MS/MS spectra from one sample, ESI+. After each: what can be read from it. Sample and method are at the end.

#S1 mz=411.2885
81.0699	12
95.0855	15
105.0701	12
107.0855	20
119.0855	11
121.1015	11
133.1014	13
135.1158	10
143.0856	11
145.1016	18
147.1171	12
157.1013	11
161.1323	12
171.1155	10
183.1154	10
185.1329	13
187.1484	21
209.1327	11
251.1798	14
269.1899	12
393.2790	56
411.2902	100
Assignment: Best ion formula, uncertain: C27H39O3+. Class: Steroids and steroid derivatives. This scan alone may not settle the call. Observed at 267 s.
Annotated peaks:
81.0699 C6H9+
95.0855 C7H11+
105.0701 C8H9+
107.0855 C8H11+
119.0855 C9H11+
143.0856 C11H11+
145.1016 C11H13+
157.1013 C12H13+
161.1323 C12H17+
185.1329 C14H17+
187.1484 C14H19+
209.1327 C16H17+
251.1798 C19H23+ (C8H16O3 lost)
269.1899 C19H25O+ (C8H14O2 lost)
393.2790 C27H37O2+ (H2O lost)
411.2902 C27H39O3+ (precursor)

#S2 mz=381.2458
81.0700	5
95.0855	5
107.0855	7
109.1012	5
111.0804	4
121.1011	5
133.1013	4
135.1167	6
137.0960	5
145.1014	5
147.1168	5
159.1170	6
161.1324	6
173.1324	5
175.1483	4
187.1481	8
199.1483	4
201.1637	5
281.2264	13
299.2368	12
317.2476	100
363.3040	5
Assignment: Best ion formula, uncertain: C22H37O3S+. Observed at 264 s.
Annotated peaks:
81.0700 C6H9+
95.0855 C7H11+
107.0855 C8H11+
109.1012 C8H13+
137.0960 C9H13O+
145.1014 C11H13+
159.1170 C12H15+
161.1324 C12H17+
173.1324 C13H17+
175.1483 C13H19+
187.1481 C14H19+ (C8H18O3S lost)
201.1637 C15H21+ (C7H16O3S lost)
281.2264 C21H29+ (CH8O3S lost)
299.2368 C21H31O+ (CH6O2S lost)
317.2476 C21H33O2+ (CH4OS lost)

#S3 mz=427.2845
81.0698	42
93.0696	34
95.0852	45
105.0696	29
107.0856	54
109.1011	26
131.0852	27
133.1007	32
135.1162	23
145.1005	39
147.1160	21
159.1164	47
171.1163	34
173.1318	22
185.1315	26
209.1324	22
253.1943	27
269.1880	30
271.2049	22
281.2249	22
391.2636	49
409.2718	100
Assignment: Composition C27H39O4+; not identified further. Observed at 273 s.
Annotated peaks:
81.0698 C6H9+
93.0696 C7H9+
95.0852 C7H11+
105.0696 C8H9+
107.0856 C8H11+
109.1011 C8H13+
131.0852 C10H11+
145.1005 C11H13+
159.1164 C12H15+
171.1163 C13H15+
173.1318 C13H17+
209.1324 C16H17+
253.1943 C19H25+ (C8H14O4 lost)
271.2049 C19H27O+ (C8H12O3 lost)
391.2636 C27H35O2+ (2 H2O lost)

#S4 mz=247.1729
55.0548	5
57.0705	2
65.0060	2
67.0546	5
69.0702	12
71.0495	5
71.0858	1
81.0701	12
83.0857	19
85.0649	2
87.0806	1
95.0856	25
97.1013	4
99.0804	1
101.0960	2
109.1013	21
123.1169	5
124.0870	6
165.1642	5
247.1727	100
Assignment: Formula candidates: C13H27O2S+ (87% of fragment height). Top candidate: [M+H]+ of C13H26O2S. Under C13H27O2S+: peaks explained: 165.1642 C12H21+, 123.1169 C9H15+, 109.1013 C8H13+, 101.0960 C6H13O+, 99.0804 C6H11O+, 97.1013 C7H13+, 95.0856 C7H11+, 85.0649 C5H9O+, 83.0857 C6H11+, 81.0701 C6H9+, 71.0858 C5H11+, 71.0495 C4H7O+, 69.0702 C5H9+, 67.0546 C5H7+, 65.0060 CH5OS+, 57.0705 C4H9+, 55.0548 C4H7+. Observed at 268 s.

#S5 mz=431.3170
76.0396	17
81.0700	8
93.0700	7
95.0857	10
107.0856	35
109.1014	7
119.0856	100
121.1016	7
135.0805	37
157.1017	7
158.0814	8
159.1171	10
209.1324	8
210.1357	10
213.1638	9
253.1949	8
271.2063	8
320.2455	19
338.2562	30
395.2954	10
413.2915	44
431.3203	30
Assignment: Composition C27H43O4+; not identified further. This scan alone may not settle the call. Observed at 269 s.
Annotated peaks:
81.0700 C6H9+
93.0700 C7H9+
95.0857 C7H11+
107.0856 C8H11+
109.1014 C8H13+
119.0856 C9H11+
135.0805 C9H11O+
157.1017 C12H13+
159.1171 C12H15+
209.1324 C16H17+
213.1638 C16H21+
253.1949 C19H25+ (C8H18O4 lost)
271.2063 C19H27O+ (C8H16O3 lost)
395.2954 C27H39O2+ (2 H2O lost)
431.3203 C27H43O4+ (precursor)

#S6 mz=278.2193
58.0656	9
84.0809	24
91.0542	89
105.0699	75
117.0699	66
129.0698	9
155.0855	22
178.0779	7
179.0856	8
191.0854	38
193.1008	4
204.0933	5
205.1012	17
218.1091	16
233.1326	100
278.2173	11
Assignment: By mass alone: 84.0809 C5H10N+, 58.0656 C3H8N+. Observed at 266 s.

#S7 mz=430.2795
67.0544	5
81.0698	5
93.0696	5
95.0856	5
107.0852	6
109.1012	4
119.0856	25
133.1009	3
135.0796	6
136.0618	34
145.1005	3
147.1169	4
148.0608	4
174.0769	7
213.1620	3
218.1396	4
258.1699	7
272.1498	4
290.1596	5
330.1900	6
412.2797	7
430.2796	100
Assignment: Best ion formula, uncertain: C22H40NO7+. This ion alone may not settle the call. Observed at 262 s.
Annotated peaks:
67.0544 C5H7+
81.0698 C6H9+
93.0696 C7H9+
95.0856 C7H11+
107.0852 C8H11+
109.1012 C8H13+
119.0856 C9H11+
135.0796 C9H11O+
145.1005 C11H13+
148.0608 C5H10NO4+
174.0769 C7H12NO4+
218.1396 C10H20NO4+
258.1699 C13H24NO4+ (C9H16O3 lost)
272.1498 C13H22NO5+ (C9H18O2 lost)
290.1596 C13H24NO6+ (C9H16O lost)
430.2796 C22H40NO7+ (precursor)

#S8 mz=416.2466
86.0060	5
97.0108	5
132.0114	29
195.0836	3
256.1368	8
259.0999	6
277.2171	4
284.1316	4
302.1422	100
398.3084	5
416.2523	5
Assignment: Best ion formula, uncertain: C21H38NO5S+. This ion alone may not settle the call. Observed at 264 s.
Annotated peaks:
86.0060 C3H4NS+
97.0108 C5H5S+
132.0114 C4H6NO2S+
256.1368 C13H22NO2S+ (C8H16O3 lost)
259.0999 C12H19O4S+ (C9H19NO lost)
302.1422 C14H24NO4S+ (C7H14O lost)

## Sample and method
Source given for the study: environmental samples
Instrument: Q Exactive
Preparation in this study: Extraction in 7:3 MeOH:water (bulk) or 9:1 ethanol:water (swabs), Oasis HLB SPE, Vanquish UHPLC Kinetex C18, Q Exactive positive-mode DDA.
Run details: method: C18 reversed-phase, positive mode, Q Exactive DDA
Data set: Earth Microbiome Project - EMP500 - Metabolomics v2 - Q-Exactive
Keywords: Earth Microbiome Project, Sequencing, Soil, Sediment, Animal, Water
